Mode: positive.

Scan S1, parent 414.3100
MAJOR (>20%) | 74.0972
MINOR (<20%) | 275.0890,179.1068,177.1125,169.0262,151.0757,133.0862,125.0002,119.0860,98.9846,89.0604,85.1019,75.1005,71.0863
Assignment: By mass alone: 89.0604 C4H9O2+, 85.1019 C6H13+, 74.0972 C4H12N+, 71.0863 C5H11+. Formula: undetermined. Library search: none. Elutes at 943 s.

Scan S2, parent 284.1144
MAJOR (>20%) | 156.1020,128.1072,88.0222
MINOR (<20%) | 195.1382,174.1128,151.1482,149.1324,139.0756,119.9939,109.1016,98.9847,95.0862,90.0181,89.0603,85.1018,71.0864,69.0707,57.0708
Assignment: By mass alone: 109.1016 C8H13+, 95.0862 C7H11+, 89.0603 C4H9O2+, 85.1018 C6H13+, 71.0864 C5H11+, 57.0708 C4H9+. Formula: undetermined. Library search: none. Elutes at 945 s.

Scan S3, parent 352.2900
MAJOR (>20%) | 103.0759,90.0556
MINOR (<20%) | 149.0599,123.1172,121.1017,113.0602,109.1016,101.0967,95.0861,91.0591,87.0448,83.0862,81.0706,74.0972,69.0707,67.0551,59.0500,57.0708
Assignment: By mass alone: 103.0759 C5H11O2+, 95.0861 C7H11+, 90.0556 C3H8NO2+, 87.0448 C4H7O2+, 81.0706 C6H9+, 67.0551 C5H7+, 59.0500 C3H7O+. Formula: undetermined. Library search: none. Elutes at 945 s.

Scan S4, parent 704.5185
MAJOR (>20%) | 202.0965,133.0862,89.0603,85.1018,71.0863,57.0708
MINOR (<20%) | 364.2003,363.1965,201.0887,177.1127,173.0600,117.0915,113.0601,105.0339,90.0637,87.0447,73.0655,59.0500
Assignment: Tentatively CCCCCCCCCCOCCOCCOCCOCCOCCOCCOCCOCCOCCOCCOCCOCCO or a related isomer (C34H70O13, [M+NH4]+). Likely class: Organooxygen compounds. (p = 0.54). Elutes at 946 s.
Peak assignments: 57.0708 C4H9+; 71.0863 C5H11+; 73.0655 C4H9O+; 85.1018 C6H13+; 87.0447 C4H7O2+; 89.0603 C4H9O2+; 105.0339 C7H5O+; 113.0601 C6H9O2+; 117.0915 C6H13O2+; 173.0600 C11H9O2+
Ranked candidates for C34H70O13 [M+NH4]+: CCCCCCCCCCOCCOCCOCCOCCOCCOCCOCCOCCOCCOCCOCCOCCO (0.54); not listed (0.46)

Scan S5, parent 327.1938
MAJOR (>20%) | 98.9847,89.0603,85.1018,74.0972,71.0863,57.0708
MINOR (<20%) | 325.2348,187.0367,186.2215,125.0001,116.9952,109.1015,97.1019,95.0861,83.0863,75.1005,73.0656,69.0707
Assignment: The ion is C14H32O6P+. Likely class: Organic phosphoric acids and derivatives. (p = 0.98). Elutes at 946 s.
Peak assignments: 57.0708 C4H9+; 69.0707 C5H9+; 71.0863 C5H11+; 83.0863 C6H11+; 85.1018 C6H13+; 89.0603 C4H9O2+; 97.1019 C7H13+; 98.9847 H4O4P+; 125.0001 C2H6O4P+; 187.0367 C4H12O6P+

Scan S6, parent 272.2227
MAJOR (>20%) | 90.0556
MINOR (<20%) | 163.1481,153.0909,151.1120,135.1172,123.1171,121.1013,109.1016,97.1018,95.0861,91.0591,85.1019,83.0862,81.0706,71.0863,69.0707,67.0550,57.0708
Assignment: Likely formula C15H29NO3 ([M+H]+, ion C15H30NO3+). Likely class: Carboxylic acids and derivatives. (p = 0.95). Elutes at 946 s.
Peak assignments: 57.0708 C4H9+; 69.0707 C5H9+; 71.0863 C5H11+; 81.0706 C6H9+; 83.0862 C6H11+; 85.1019 C6H13+; 90.0556 C3H8NO2+; 95.0861 C7H11+; 109.1016 C8H13+; 123.1171 C9H15+
Ranked candidates for C15H29NO3 [M+H]+: 2-(dodecanoylamino)propanoic acid, CCCCCCCCCCCC(=O)NC(C)C(=O)O (0.30); N-Dodecanoyl-N-methylglycine, CCCCCCCCCCCC(=O)N(C)CC(=O)O (0.13); not listed (0.57)

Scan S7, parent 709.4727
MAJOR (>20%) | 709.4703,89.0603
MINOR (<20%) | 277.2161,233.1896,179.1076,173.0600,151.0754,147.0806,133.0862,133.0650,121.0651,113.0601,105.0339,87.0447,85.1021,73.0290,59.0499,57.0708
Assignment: Tentatively CCCCCCCCCCOCCOCCOCCOCCOCCOCCOCCOCCOCCOCCOCCOCCO or a related isomer (C34H70O13, [M+Na]+). Likely class: Organooxygen compounds. This ion alone may not settle the call. (p = 0.51). Elutes at 950 s.
Peak assignments: 57.0708 C4H9+; 59.0499 C3H7O+; 73.0290 C3H5O2+; 85.1021 C6H13+; 87.0447 C4H7O2+; 89.0603 C4H9O2+; 105.0339 C7H5O+; 113.0601 C6H9O2+; 121.0651 C8H9O+; 133.0650 C9H9O+; 147.0806 C10H11O+; 151.0754 C9H11O2+; 173.0600 C11H9O2+; 179.1076 C11H15O2+; 709.4703 precursor

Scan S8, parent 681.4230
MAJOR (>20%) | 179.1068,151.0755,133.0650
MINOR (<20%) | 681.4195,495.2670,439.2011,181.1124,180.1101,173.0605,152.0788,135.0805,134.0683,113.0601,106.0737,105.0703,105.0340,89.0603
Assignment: Tentative composition C32H66KO12+. This ion alone may not settle the call. (p = 0.57). Elutes at 953 s.
Peak assignments: 105.0703 C8H9+; 113.0601 C6H9O2+; 133.0650 C9H9O+; 151.0755 C9H11O2+; 179.1068 C11H15O2+; 681.4195 precursor

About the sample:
Sample origin: Theonella swinhoei
MS platform: Q Exactive
Strain: yellow chemotype
Project: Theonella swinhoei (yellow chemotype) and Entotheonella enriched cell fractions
